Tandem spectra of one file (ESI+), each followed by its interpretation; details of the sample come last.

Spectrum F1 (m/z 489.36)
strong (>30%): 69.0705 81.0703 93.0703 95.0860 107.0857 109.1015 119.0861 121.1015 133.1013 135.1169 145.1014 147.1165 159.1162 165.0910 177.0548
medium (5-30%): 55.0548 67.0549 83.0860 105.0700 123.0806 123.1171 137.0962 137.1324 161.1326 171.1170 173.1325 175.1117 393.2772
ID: Low-mass fragments fit 173.1325 C13H17+, 171.1170 C13H15+, 161.1326 C12H17+, 145.1014 C11H13+, 137.1324 C10H17+, 137.0962 C9H13O+, 135.1169 C10H15+, 123.1171 C9H15+, 123.0806 C8H11O+, 119.0861 C9H11+, 109.1015 C8H13+, 107.0857 C8H11+, 105.0700 C8H9+, 95.0860 C7H11+, 93.0703 C7H9+, 83.0860 C6H11+, 81.0703 C6H9+, 69.0705 C5H9+, 67.0549 C5H7+, 55.0548 C4H7+. RT = 5.6 min

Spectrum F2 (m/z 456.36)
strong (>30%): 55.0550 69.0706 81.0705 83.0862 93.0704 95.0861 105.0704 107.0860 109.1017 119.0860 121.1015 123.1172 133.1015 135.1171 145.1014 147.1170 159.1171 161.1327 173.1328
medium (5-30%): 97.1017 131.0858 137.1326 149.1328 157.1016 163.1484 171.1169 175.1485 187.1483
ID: Low-mass fragments fit 173.1328 C13H17+, 171.1169 C13H15+, 163.1484 C12H19+, 161.1327 C12H17+, 159.1171 C12H15+, 157.1016 C12H13+, 149.1328 C11H17+, 147.1170 C11H15+, 145.1014 C11H13+, 137.1326 C10H17+, 135.1171 C10H15+, 131.0858 C10H11+, 123.1172 C9H15+, 119.0860 C9H11+, 109.1017 C8H13+, 107.0860 C8H11+, 105.0704 C8H9+, 97.1017 C7H13+, 95.0861 C7H11+, 93.0704 C7H9+, 83.0862 C6H11+, 81.0705 C6H9+, 69.0706 C5H9+. RT = 5.5 min

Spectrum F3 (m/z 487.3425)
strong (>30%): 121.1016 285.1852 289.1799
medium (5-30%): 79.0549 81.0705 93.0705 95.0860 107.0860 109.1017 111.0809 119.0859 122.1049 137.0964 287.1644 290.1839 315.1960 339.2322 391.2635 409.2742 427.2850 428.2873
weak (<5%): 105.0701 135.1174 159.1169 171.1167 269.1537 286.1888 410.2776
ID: Low-mass fragments fit 137.0964 C9H13O+, 119.0859 C9H11+, 111.0809 C7H11O+, 109.1017 C8H13+, 107.0860 C8H11+, 95.0860 C7H11+, 93.0705 C7H9+, 81.0705 C6H9+, 79.0549 C6H7+. RT = 5.6 min

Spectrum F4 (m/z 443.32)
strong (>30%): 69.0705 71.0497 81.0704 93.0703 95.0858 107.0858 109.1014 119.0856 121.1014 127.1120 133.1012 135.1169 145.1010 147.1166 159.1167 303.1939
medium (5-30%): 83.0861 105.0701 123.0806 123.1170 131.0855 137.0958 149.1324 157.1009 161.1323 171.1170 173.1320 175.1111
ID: Low-mass fragments fit 171.1170 C13H15+, 161.1323 C12H17+, 159.1167 C12H15+, 149.1324 C11H17+, 147.1166 C11H15+, 145.1010 C11H13+, 135.1169 C10H15+, 131.0855 C10H11+, 127.1120 C8H15O+, 123.1170 C9H15+, 123.0806 C8H11O+, 119.0856 C9H11+, 109.1014 C8H13+, 107.0858 C8H11+, 105.0701 C8H9+, 95.0858 C7H11+, 93.0703 C7H9+, 83.0861 C6H11+, 81.0704 C6H9+, 71.0497 C4H7O+, 69.0705 C5H9+. RT = 5.6 min

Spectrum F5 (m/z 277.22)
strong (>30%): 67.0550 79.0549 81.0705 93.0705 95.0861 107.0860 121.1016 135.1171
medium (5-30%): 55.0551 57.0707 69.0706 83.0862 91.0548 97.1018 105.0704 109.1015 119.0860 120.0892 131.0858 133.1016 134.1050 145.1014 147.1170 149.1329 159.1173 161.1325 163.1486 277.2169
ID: Low-mass fragments fit 69.0706 C5H9+, 67.0550 C5H7+. RT = 5.5 min

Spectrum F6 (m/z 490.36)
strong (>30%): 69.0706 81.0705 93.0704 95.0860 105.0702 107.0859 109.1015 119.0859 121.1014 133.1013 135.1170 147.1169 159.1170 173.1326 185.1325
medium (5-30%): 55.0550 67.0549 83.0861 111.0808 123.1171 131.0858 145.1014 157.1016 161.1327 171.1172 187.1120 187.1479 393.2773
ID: The ion is C30H49O5+. What was isolated is the M+1 isotope of that ion. Estimated probability 0.93. RT = 5.4 min

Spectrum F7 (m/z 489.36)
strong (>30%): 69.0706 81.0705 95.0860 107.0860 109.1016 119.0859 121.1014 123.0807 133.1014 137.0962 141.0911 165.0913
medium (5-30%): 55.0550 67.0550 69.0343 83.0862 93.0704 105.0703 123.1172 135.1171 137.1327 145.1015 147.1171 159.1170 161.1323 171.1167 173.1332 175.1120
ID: Low-mass fragments fit 173.1332 C13H17+, 171.1167 C13H15+, 161.1323 C12H17+, 159.1170 C12H15+, 147.1171 C11H15+, 145.1015 C11H13+, 141.0911 C8H13O2+, 137.1327 C10H17+, 137.0962 C9H13O+, 135.1171 C10H15+, 123.1172 C9H15+, 123.0807 C8H11O+, 119.0859 C9H11+, 109.1016 C8H13+, 107.0860 C8H11+, 105.0703 C8H9+, 95.0860 C7H11+, 93.0704 C7H9+, 83.0862 C6H11+, 81.0705 C6H9+, 69.0706 C5H9+, 69.0343 C4H5O+, 67.0550 C5H7+, 55.0550 C4H7+. RT = 5.6 min

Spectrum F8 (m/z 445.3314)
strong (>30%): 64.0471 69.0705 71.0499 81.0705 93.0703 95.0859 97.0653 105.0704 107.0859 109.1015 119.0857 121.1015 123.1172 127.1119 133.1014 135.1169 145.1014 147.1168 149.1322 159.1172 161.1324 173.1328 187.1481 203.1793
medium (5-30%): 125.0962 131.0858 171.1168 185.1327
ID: Low-mass fragments fit 173.1328 C13H17+, 171.1168 C13H15+, 161.1324 C12H17+, 159.1172 C12H15+, 149.1322 C11H17+, 147.1168 C11H15+, 145.1014 C11H13+, 135.1169 C10H15+, 131.0858 C10H11+, 127.1119 C8H15O+, 125.0962 C8H13O+, 123.1172 C9H15+, 119.0857 C9H11+, 109.1015 C8H13+, 107.0859 C8H11+, 105.0704 C8H9+, 97.0653 C6H9O+, 95.0859 C7H11+, 93.0703 C7H9+, 81.0705 C6H9+, 71.0499 C4H7O+, 69.0705 C5H9+. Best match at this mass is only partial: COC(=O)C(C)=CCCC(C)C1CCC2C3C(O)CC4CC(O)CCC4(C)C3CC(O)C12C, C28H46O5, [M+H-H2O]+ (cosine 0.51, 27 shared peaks). RT = 5.6 min

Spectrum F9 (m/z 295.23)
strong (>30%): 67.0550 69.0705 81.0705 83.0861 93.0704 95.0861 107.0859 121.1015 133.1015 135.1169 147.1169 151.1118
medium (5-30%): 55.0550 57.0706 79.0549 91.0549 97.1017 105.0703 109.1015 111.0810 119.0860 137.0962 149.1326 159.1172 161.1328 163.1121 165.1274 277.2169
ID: Low-mass fragments fit 95.0861 C7H11+, 93.0704 C7H9+, 91.0549 C7H7+, 83.0861 C6H11+, 81.0705 C6H9+, 79.0549 C6H7+, 69.0705 C5H9+, 67.0550 C5H7+, 57.0706 C4H9+, 55.0550 C4H7+. RT = 5.6 min

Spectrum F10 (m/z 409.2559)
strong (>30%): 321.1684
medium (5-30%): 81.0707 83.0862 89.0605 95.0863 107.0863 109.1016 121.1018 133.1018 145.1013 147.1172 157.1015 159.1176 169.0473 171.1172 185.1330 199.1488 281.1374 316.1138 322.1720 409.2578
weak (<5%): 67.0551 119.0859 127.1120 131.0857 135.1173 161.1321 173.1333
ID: Low-mass fragments fit 171.1172 C13H15+, 159.1176 C12H15+, 157.1015 C12H13+, 147.1172 C11H15+, 145.1013 C11H13+, 109.1016 C8H13+, 107.0863 C8H11+, 95.0863 C7H11+, 89.0605 C4H9O2+, 83.0862 C6H11+, 81.0707 C6H9+. RT = 5.5 min

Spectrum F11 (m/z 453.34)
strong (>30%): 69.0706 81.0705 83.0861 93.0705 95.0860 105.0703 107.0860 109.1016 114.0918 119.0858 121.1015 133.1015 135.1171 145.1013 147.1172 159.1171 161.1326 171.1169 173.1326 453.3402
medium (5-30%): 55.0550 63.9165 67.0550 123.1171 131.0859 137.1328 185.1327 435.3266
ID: Low-mass fragments fit 173.1326 C13H17+, 171.1169 C13H15+, 161.1326 C12H17+, 159.1171 C12H15+, 147.1172 C11H15+, 145.1013 C11H13+, 137.1328 C10H17+, 135.1171 C10H15+, 131.0859 C10H11+, 123.1171 C9H15+, 119.0858 C9H11+, 114.0918 C6H12NO+, 109.1016 C8H13+, 107.0860 C8H11+, 105.0703 C8H9+, 95.0860 C7H11+, 93.0705 C7H9+, 83.0861 C6H11+, 81.0705 C6H9+, 69.0706 C5H9+, 55.0550 C4H7+. RT = 5.5 min

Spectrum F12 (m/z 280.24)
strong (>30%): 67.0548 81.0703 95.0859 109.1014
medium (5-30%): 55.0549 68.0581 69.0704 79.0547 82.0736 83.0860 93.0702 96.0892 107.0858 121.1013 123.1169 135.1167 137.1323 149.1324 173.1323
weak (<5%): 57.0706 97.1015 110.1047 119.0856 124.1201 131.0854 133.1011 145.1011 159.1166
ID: Low-mass fragments fit 149.1324 C11H17+, 137.1323 C10H17+, 135.1167 C10H15+, 123.1169 C9H15+, 109.1014 C8H13+, 107.0858 C8H11+, 95.0859 C7H11+, 93.0702 C7H9+, 83.0860 C6H11+, 81.0703 C6H9+, 79.0547 C6H7+, 69.0704 C5H9+, 67.0548 C5H7+, 55.0549 C4H7+. RT = 5.7 min

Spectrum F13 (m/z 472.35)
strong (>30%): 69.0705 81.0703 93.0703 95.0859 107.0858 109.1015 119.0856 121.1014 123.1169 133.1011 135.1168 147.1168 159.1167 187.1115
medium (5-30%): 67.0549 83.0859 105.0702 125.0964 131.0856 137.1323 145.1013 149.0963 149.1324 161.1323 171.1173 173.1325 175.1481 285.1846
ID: C30H47O4+; most likely C30H46O4 as [M+H]+. No structure assigned. What was isolated is the M+1 isotope of that ion. Estimated probability 0.80. RT = 5.6 min

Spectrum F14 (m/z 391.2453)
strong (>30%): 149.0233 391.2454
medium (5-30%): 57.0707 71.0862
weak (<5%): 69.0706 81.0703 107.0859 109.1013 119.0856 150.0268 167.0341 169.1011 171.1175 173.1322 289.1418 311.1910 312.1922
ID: Low-mass fragments fit 71.0862 C5H11+, 57.0707 C4H9+. RT = 5.4 min

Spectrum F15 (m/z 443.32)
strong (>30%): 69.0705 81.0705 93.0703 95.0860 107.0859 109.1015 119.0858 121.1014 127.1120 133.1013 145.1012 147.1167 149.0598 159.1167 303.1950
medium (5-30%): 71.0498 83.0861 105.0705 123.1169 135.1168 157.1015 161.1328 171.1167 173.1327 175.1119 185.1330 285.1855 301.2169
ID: Low-mass fragments fit 173.1327 C13H17+, 171.1167 C13H15+, 161.1328 C12H17+, 159.1167 C12H15+, 157.1015 C12H13+, 147.1167 C11H15+, 145.1012 C11H13+, 135.1168 C10H15+, 127.1120 C8H15O+, 123.1169 C9H15+, 119.0858 C9H11+, 109.1015 C8H13+, 107.0859 C8H11+, 105.0705 C8H9+, 95.0860 C7H11+, 93.0703 C7H9+, 83.0861 C6H11+, 81.0705 C6H9+, 71.0498 C4H7O+, 69.0705 C5H9+. RT = 5.6 min

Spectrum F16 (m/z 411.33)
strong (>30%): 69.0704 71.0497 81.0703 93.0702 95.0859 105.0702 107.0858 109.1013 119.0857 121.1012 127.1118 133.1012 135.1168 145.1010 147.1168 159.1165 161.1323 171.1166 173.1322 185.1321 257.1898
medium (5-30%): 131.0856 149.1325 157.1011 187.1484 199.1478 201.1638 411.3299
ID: Low-mass fragments fit 173.1322 C13H17+, 171.1166 C13H15+, 161.1323 C12H17+, 157.1011 C12H13+, 149.1325 C11H17+, 147.1168 C11H15+, 145.1010 C11H13+, 135.1168 C10H15+, 131.0856 C10H11+, 127.1118 C8H15O+, 119.0857 C9H11+, 109.1013 C8H13+, 107.0858 C8H11+, 105.0702 C8H9+, 95.0859 C7H11+, 93.0702 C7H9+, 81.0703 C6H9+, 71.0497 C4H7O+, 69.0704 C5H9+. RT = 5.5 min

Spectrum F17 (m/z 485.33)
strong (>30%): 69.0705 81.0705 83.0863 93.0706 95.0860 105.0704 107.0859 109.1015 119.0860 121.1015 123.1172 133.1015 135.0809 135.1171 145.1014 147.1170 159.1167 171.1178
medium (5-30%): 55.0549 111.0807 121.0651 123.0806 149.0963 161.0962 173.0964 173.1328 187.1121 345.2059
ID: Low-mass fragments fit 173.1328 C13H17+, 171.1178 C13H15+, 159.1167 C12H15+, 149.0963 C10H13O+, 147.1170 C11H15+, 145.1014 C11H13+, 135.1171 C10H15+, 135.0809 C9H11O+, 123.1172 C9H15+, 123.0806 C8H11O+, 121.0651 C8H9O+, 119.0860 C9H11+, 111.0807 C7H11O+, 109.1015 C8H13+, 107.0859 C8H11+, 105.0704 C8H9+, 95.0860 C7H11+, 93.0706 C7H9+, 83.0863 C6H11+, 81.0705 C6H9+, 69.0705 C5H9+, 55.0549 C4H7+. RT = 5.5 min

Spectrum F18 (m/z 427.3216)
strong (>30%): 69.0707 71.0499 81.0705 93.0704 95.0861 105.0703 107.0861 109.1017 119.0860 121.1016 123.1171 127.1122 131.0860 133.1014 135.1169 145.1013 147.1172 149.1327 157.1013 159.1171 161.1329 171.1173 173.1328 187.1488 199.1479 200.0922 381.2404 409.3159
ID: Low-mass fragments fit 173.1328 C13H17+, 171.1173 C13H15+, 161.1329 C12H17+, 159.1171 C12H15+, 157.1013 C12H13+, 149.1327 C11H17+, 147.1172 C11H15+, 145.1013 C11H13+, 135.1169 C10H15+, 131.0860 C10H11+, 127.1122 C8H15O+, 123.1171 C9H15+, 119.0860 C9H11+, 109.1017 C8H13+, 107.0861 C8H11+, 105.0703 C8H9+, 95.0861 C7H11+, 93.0704 C7H9+, 81.0705 C6H9+, 71.0499 C4H7O+. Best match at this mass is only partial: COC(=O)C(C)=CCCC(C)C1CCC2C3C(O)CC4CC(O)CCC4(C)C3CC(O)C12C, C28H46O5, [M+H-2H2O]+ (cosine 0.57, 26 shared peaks). RT = 5.5 min

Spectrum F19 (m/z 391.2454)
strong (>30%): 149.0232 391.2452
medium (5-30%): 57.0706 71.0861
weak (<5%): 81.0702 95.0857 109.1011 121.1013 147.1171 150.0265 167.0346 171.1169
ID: Low-mass fragments fit 71.0861 C5H11+, 57.0706 C4H9+. RT = 5.6 min

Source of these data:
Organism: Euphorbiaceae
Acquired on: Q-Exactive Plus
Study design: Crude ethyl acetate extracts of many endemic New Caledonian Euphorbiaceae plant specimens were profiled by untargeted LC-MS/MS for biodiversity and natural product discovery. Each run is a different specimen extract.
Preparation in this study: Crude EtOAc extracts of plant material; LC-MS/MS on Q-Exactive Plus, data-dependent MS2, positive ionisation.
This injection: method: Q-Exactive Plus, ddMS2, positive mode; material: plant crude extract; setting: New Caledonia; extract: ethyl acetate
Title: New Caledonian Euphorbiaceae part2
MassIVE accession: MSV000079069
